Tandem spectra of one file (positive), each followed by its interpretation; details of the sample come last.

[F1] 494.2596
120.081: I = 999 C8H10N+
136.077: I = 679 C8H10NO+
177.103: I = 428 C10H13N2O+
141.067: I = 343 C6H9N2O2+
198.088: I = 341 C8H12N3O3+
126.021: I = 318
110.074: I = 290
121.086: I = 287
157.103: I = 256 C12H13+
208.065: I = 248
267.112: I = 248
233.162: I = 238 C9H21N4O3+
201.117: I = 230
203.104: I = 215 C8H15N2O4+
213.123: I = 207 C10H17N2O3+
215.141: I = 207 C10H19N2O3+
171.115: I = 200
199.182: I = 192 C11H23N2O+
105.071: I = 190 C8H9+
132.089: I = 187
104.052: I = 184
119.050: I = 184 C8H7O+
223.157: I = 184 C11H19N4O+
153.101: I = 174
187.084: I = 174
187.112: I = 174 C13H15O+
179.108: I = 166 C11H15O2+
229.154: I = 159
Call: Tentative composition C23H36N5O7+. This scan alone may not settle the call. RT = 122 s

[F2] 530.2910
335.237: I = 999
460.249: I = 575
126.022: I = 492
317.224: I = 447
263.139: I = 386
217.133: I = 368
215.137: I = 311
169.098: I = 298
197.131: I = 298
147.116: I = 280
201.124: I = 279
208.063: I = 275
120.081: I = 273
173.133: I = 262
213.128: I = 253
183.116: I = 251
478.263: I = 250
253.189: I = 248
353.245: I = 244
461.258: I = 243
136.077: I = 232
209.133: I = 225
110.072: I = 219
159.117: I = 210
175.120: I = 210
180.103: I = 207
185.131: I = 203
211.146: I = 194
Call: Fragments with one fitting formula: 173.133 C13H17+, 159.117 C12H15+, 120.081 C8H10N+. Possible markers: 120.081 (phenylalanine immonium). RT = 122 s

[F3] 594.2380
478.260: I = 999
335.237: I = 874 C24H31O+
460.250: I = 553
353.246: I = 468 C24H33O2+
208.064: I = 443 C7H14NO4S+
126.022: I = 367 C2H8NO3S+
479.264: I = 291
336.240: I = 235
461.252: I = 201
227.143: I = 175 C16H19O+
317.227: I = 174 C24H29+
229.159: I = 159 C16H21O+
243.173: I = 134 C17H23O+
480.263: I = 123
354.251: I = 117
253.159: I = 111 C18H21O+
211.148: I = 103 C16H19+
199.147: I = 90 C15H19+
225.164: I = 88 C17H21+
209.132: I = 79 C16H17+
215.144: I = 68 C15H19O+
462.253: I = 63
175.114: I = 61 C12H15O+
496.264: I = 60
244.176: I = 57
378.171: I = 57
241.161: I = 56
183.117: I = 55 C14H15+
Call: Likely formula C26H43NO10S2 ([M+H]+, ion C26H44NO10S2+). RT = 123 s.
Chance of each structure for C26H43NO10S2 [M+H]+: CC(CCC(=O)NCCS(=O)(=O)O)C1CCC2C3C(=O)CC4CC(OS(=O)(=O)O)CCC4(C)C3CC(O)C12C (in silico) (4%); CC(CCC(=O)NCCS(=O)(=O)O)C1CCC2C3C(OS(=O)(=O)O)CC4CC(=O)CCC4(C)C3CC(O)C12C (in silico) (3%); CC(CCC(=O)NCCS(=O)(=O)O)C1CCC2C3C(O)CC4CC(=O)CCC4(C)C3CC(OS(=O)(=O)O)C12C (in silico) (3%); none of these (90%)

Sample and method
Sample origin: Mus musculus
Acquired on: impact
Run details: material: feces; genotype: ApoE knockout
Study: ApoE-Knockout Mice Hypoxia Antibiotics
